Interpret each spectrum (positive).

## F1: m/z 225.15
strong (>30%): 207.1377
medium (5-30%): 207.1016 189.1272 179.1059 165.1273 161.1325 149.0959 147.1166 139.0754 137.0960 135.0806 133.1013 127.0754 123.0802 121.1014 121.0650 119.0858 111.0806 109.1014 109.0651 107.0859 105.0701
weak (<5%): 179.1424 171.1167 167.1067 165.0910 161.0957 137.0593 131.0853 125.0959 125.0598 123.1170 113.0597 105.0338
Small ions: 165.1273 C11H17O+, 161.1325 C12H17+, 149.0959 C10H13O+, 147.1166 C11H15+, 137.0960 C9H13O+, 135.0806 C9H11O+, 133.1013 C10H13+, 127.0754 C7H11O2+, 123.0802 C8H11O+, 121.1014 C9H13+, 121.0650 C8H9O+, 119.0858 C9H11+, 111.0806 C7H11O+, 109.1014 C8H13+, 109.0651 C7H9O+, 107.0859 C8H11+, 105.0701 C8H9+. No confident formula. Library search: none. Retention time: 2.7 min.

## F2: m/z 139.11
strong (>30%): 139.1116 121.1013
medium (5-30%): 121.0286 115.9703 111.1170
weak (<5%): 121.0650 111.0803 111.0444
Small ions: 121.1013 C9H13+, 111.1170 C8H15+, 111.0803 C7H11O+. No confident formula. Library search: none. Retention time: 2.7 min.

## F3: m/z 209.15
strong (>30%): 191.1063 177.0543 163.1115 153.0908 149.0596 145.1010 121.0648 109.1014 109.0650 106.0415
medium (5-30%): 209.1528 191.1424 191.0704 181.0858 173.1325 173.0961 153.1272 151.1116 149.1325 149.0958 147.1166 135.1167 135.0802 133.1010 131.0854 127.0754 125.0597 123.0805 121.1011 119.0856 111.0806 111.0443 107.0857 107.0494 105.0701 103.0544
Small ions: 163.1115 C11H15O+. No confident formula. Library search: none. Retention time: 2.8 min.

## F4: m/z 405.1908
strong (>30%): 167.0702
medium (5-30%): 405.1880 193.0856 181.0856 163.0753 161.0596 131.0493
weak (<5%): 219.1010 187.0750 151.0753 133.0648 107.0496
No confident formula. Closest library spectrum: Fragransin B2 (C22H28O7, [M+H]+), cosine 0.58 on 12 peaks; too weak to name it. Retention time: 2.6 min.

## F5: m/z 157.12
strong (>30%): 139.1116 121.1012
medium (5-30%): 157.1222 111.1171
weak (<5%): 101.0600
No confident formula. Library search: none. Retention time: 2.8 min.

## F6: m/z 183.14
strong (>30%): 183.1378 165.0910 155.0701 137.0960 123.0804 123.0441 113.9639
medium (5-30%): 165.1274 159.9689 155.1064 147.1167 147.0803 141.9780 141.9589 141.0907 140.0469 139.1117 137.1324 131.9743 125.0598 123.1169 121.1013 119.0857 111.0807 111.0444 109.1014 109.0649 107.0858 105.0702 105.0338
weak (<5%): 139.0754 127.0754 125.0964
Small ions: 165.1274 C11H17O+, 125.0598 C7H9O2+, 123.1169 C9H15+, 121.1013 C9H13+, 111.0807 C7H11O+, 111.0444 C6H7O2+, 109.1014 C8H13+, 109.0649 C7H9O+, 107.0858 C8H11+. No confident formula. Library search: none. Retention time: 2.8 min.

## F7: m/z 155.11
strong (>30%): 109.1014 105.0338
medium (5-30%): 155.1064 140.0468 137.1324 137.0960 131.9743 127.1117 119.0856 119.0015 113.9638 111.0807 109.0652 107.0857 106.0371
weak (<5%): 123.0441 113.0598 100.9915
No confident formula. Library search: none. Retention time: 2.8 min.

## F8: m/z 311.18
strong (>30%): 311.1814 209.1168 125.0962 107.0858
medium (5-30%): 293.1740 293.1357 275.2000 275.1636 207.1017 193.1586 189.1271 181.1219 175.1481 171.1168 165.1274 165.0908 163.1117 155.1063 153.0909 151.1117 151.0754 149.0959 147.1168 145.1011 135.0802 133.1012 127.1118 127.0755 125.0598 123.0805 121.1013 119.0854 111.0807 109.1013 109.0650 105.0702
Small ions: 165.1274 C11H17O+, 163.1117 C11H15O+, 151.1117 C10H15O+, 149.0959 C10H13O+, 147.1168 C11H15+, 145.1011 C11H13+, 135.0802 C9H11O+, 133.1012 C10H13+, 127.1118 C8H15O+, 127.0755 C7H11O2+, 125.0962 C8H13O+, 125.0598 C7H9O2+, 123.0805 C8H11O+, 121.1013 C9H13+, 119.0854 C9H11+, 111.0807 C7H11O+, 109.1013 C8H13+, 109.0650 C7H9O+, 107.0858 C8H11+, 105.0702 C8H9+. No confident formula. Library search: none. Retention time: 2.7 min.

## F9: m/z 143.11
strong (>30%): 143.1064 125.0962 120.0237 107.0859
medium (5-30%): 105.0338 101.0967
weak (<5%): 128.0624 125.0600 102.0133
No confident formula. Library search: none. Retention time: 2.6 min.

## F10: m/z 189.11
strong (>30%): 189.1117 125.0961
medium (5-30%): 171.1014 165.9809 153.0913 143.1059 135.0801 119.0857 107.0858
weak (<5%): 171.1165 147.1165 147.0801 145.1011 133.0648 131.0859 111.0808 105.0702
Small ions: 171.1014 C9H15O3+. No confident formula. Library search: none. Retention time: 2.7 min.

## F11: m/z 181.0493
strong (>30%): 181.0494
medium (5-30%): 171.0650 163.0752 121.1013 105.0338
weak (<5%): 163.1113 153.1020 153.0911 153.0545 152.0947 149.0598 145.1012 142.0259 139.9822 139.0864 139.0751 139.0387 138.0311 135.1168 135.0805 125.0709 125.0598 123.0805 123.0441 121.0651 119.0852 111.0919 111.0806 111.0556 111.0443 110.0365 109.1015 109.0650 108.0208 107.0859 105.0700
Small ions: 153.0545 C8H9O3+, 139.0387 C7H7O3+, 125.0598 C7H9O2+, 123.0441 C7H7O2+, 121.0651 C8H9O+, 111.0556 C5H7N2O+, 111.0443 C6H7O2+, 109.0650 C7H9O+, 105.0700 C8H9+. No confident formula. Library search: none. Retention time: 2.7 min.

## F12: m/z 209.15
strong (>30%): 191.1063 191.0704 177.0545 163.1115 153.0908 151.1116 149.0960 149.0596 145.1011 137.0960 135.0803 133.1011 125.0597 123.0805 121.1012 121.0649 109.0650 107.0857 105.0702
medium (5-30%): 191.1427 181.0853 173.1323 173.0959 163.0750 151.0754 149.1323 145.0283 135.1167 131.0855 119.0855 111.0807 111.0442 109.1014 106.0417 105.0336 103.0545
No confident formula. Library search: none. Retention time: 2.7 min.

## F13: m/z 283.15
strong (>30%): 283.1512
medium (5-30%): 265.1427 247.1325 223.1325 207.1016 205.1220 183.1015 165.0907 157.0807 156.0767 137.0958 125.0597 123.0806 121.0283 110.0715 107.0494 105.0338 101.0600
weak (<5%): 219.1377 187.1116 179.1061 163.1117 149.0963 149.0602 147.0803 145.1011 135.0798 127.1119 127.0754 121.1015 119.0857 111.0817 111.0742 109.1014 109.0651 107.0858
Small ions: 156.0767 C6H10N3O2+, 145.1011 C11H13+, 127.1119 C8H15O+, 127.0754 C7H11O2+, 121.1015 C9H13+, 119.0857 C9H11+, 109.1014 C8H13+, 107.0858 C8H11+, 101.0600 C5H9O2+. No confident formula. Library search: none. Retention time: 2.6 min.

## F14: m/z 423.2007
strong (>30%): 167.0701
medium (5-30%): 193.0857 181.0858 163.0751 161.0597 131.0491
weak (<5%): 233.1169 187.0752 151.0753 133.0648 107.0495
No confident formula. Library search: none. Retention time: 2.8 min.

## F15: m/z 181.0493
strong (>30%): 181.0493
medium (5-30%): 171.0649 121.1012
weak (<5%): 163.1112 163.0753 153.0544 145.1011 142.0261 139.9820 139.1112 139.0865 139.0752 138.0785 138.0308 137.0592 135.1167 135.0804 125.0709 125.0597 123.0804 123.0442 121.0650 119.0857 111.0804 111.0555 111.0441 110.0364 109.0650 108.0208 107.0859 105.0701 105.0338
Small ions: 153.0544 C8H9O3+, 125.0597 C7H9O2+, 123.0442 C7H7O2+, 121.0650 C8H9O+, 111.0441 C6H7O2+, 109.0650 C7H9O+, 105.0701 C8H9+. No confident formula. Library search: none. Retention time: 2.6 min.

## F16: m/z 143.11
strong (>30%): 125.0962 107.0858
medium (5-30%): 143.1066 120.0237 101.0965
No confident formula. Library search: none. Retention time: 2.7 min.

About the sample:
Organisms in the study include: Homo sapiens, Felis catus
Acquired on: qExactive
Study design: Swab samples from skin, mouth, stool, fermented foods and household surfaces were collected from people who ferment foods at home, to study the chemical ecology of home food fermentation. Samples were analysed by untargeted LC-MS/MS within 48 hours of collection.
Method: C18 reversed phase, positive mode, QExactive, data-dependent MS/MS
Extract: 70% methanol swab extract
Dataset: Fermentation Festival Samples GNPS
MassIVE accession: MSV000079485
